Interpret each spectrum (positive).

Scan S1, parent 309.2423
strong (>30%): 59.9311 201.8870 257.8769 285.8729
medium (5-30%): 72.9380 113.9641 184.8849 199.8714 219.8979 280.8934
Tentative composition C19H33O3+. This spectrum alone may not be enough to confirm it. Much of the strong signal is not assigned to this ion. Retention time: 13 s.

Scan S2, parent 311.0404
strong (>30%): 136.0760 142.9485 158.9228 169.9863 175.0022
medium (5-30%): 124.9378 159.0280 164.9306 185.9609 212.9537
Formula: undetermined. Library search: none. Retention time: 25 s.

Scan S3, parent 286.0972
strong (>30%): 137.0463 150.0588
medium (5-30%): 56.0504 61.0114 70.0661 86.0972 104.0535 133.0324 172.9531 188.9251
Low-mass fragments fit 86.0972 C5H12N+, 70.0661 C4H8N+, 56.0504 C3H6N+. Formula: undetermined. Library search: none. Retention time: 26 s.

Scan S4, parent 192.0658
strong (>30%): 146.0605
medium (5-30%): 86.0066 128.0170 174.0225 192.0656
Tentatively 5-hydroxyindole-3-acetic acid, O=C(O)Cc1c[nH]c2ccc(O)cc12 or a related isomer (C10H9NO3, [M+H]+). Confidence 0.67. Retention time: 119 s.
Peak assignments: 146.0605 = C9H8NO+ (loss of CH2O2) | 192.0656 = C10H10NO3+ (precursor)
Ranked candidates for C10H9NO3 [M+H]+: 5-hydroxyindole-3-acetic acid, O=C(O)Cc1c[nH]c2ccc(O)cc12 (0.17) | (2-oxo-2,3-dihydro-1H-indol-3-yl)acetic acid, O=C(O)CC1C(O)=Nc2ccccc21 (0.07) | something else (0.76)

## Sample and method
Species: Mus musculus
Mass spectrometer: Q Exactive Plus
Material: lung tissue
Method: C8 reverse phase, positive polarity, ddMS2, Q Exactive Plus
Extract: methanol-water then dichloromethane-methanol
Health: healthy
Treatment: uninfected control
Latitude and longitude as deposited: 35.19 N, 97.44 W
Dataset: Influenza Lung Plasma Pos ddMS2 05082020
